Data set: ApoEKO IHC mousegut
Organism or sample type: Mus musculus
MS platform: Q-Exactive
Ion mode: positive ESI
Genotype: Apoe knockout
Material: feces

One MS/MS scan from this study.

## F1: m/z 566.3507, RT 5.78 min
95.086 | 134 C7H11+
126.022 | 212 C2H8NO3S+
165.091 | 841 C10H13O2+
205.123 | 156 C13H17O2+
264.269 | 412 C18H34N+
265.272 | 399
281.295 | 253
282.280 | 999 C18H36NO+
283.283 | 326
299.306 | 190
309.327 | 228
310.311 | 851 C20H40NO+
311.314 | 309
327.337 | 158
-> Ion formula probably C31H52NO6S+. This scan alone may not settle the call. Confidence 0.70.
